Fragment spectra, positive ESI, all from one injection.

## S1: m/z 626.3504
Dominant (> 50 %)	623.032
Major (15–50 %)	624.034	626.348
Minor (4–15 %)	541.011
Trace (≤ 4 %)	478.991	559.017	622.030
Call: Ion formula probably C32H52NO11+. This scan alone may not settle the call. Much of the strong signal is not assigned to this ion. It comes off at 282 s.

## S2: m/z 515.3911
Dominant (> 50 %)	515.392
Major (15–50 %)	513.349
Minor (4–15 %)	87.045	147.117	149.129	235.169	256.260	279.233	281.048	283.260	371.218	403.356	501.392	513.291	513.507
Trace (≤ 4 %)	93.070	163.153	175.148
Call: Low-mass fragments fit 163.153 C6H19N4O+, 93.070 C7H9+, 87.045 C4H7O2+. Formula: undetermined. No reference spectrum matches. It comes off at 541 s.

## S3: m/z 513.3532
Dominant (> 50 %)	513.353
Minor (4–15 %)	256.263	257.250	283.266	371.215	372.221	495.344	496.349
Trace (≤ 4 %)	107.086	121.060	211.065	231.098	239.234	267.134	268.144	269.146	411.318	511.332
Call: Ion formula probably C30H50NaO5+. This ion alone may not settle the call. It comes off at 540 s.
Peak assignments: m/z 513.353 C30H50NaO5+ precursor; m/z 495.344 C30H48NaO4+ loss of H2O; m/z 411.318 C26H44NaO2+; m/z 371.215 C21H32NaO4+; m/z 267.134 C16H20NaO2+; m/z 239.234 C16H31O+; m/z 121.060 C6H10NaO+

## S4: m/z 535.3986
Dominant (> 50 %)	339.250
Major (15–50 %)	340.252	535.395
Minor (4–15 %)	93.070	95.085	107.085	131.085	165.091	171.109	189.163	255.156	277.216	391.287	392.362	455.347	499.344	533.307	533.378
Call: Low-mass fragments fit 131.085 C10H11+, 95.085 C7H11+, 93.070 C7H9+. Formula: undetermined. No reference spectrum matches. It comes off at 526 s.

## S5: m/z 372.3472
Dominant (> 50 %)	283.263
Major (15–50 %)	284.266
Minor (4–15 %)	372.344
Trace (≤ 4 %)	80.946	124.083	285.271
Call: [M]+ of C22H46NO3; a weak lead is 2-hexadecanoyloxyethyl-(2-hydroxyethyl)-dimethylazanium, CCCCCCCCCCCCCCCC(=O)OCC[N+](C)(C)CCO or something close to it. Likely class: Organonitrogen compounds. It comes off at 454 s.
Peak assignments: m/z 372.344 C22H46NO3+ precursor; m/z 283.263 C18H35O2+ loss of C4H11NO
Possible structures for C22H46NO3 [M]+ (probability): 2-hexadecanoyloxyethyl-(2-hydroxyethyl)-dimethylazanium, CCCCCCCCCCCCCCCC(=O)OCC[N+](C)(C)CCO 63%; none of these 37%

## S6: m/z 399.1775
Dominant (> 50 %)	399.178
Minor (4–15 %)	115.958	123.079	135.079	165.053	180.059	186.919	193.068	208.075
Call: Ion formula probably C21H28NaO6+. This scan alone may not settle the call. It comes off at 292 s.

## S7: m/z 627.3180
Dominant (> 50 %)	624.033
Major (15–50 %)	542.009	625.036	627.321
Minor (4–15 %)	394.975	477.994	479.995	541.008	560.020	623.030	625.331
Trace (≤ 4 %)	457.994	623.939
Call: Ion formula probably C31H43N6O8+. This scan alone may not settle the call. Much of the strong signal is not assigned to this ion. It comes off at 243 s.

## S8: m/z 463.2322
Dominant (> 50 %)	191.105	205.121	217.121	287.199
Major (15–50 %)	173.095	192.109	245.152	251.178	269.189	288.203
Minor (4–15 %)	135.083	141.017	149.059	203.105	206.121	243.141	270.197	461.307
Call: Ion formula probably C25H35O8+. It comes off at 384 s.
Peak assignments: m/z 287.199 C19H27O2+; m/z 269.189 C19H25O+; m/z 251.178 C19H23+; m/z 245.152 C16H21O2+; m/z 217.121 C14H17O2+; m/z 205.121 C13H17O2+; m/z 203.105 C13H15O2+; m/z 191.105 C12H15O2+; m/z 173.095 C12H13O+; m/z 149.059 C9H9O2+; m/z 141.017 C6H5O4+

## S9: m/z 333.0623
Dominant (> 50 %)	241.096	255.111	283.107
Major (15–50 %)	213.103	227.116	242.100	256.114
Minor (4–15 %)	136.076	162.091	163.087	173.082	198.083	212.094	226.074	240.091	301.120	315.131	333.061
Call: Ion formula C12H14N4NaO4S+; adduct and structure open. This ion alone may not settle the call. Much of the strong signal is not assigned to this ion. It comes off at 271 s.

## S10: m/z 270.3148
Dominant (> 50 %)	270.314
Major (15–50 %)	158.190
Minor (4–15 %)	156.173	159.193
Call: Likely Dimethyldioctylammonium, CCCCCCCC[N+](C)(C)CCCCCCCC (C18H40N, [M]+). It comes off at 405 s.
Peak assignments: m/z 270.314 C18H40N+ precursor; m/z 158.190 C10H24N+; m/z 156.173 C10H22N+
Possible structures for C18H40N [M]+ (probability): Dimethyldioctylammonium, CCCCCCCC[N+](C)(C)CCCCCCCC 83%; none of these 17%

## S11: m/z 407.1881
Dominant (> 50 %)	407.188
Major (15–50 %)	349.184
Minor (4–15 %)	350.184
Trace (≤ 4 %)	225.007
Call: Ion formula probably C16H32NaO10+. It comes off at 210 s.
Peak assignments: m/z 407.188 C16H32NaO10+ precursor; m/z 349.184 C16H29O8+ loss of H3NaO2

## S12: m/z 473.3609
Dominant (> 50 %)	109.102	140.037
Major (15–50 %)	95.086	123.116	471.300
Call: Ion formula probably C30H49O4+. It comes off at 473 s.

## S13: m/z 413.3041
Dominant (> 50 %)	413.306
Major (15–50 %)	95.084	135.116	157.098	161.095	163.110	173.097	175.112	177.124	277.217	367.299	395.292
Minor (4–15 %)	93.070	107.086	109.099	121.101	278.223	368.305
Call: Mass differences fit H2O to 395.292, CH2O2 to 367.299. Low-mass fragments fit 135.116 C10H15+, 121.101 C9H13+, 107.086 C8H11+, 95.084 C7H11+, 93.070 C7H9+. Formula: undetermined. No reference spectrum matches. It comes off at 485 s.

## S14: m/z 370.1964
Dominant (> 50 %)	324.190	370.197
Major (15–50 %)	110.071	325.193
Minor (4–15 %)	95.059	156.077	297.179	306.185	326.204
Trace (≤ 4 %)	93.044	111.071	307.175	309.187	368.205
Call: C17H28N3O6+; most likely C17H27N3O6 as [M+H]+. No structure assigned. Likely class: Carboxylic acids and derivatives. It comes off at 187 s.
Peak assignments: m/z 370.197 C17H28N3O6+ precursor; m/z 326.204 C16H28N3O4+ loss of CO2; m/z 324.190 C16H26N3O4+ loss of CH2O2; m/z 297.179 C15H25N2O4+ loss of C2H3NO2; m/z 156.077 C6H10N3O2+; m/z 110.071 C5H8N3+; m/z 95.059 C5H7N2+
Possible structures for C17H27N3O6 [M+H]+ (probability): O=C(O)CCCCCCCCC(O)C(=O)NC(Cc1cnc[nH]1)C(=O)O (in silico) 9%; O=C(O)CCCCCCCC(O)CC(=O)NC(Cc1cnc[nH]1)C(=O)O (in silico) 5%; none of these 86%

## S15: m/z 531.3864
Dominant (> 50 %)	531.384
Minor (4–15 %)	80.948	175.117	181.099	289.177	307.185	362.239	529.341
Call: Ion formula probably C27H56NaO8+. This ion alone may not settle the call. It comes off at 493 s.

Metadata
Organism: Homo sapiens
Instrument: maXis
Preparation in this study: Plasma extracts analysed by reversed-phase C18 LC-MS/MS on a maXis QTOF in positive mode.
Material: blood plasma
Method: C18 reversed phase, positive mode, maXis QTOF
Dataset: ONR - Human-Plasma - QTOF
Tags: human, plasma
Accession: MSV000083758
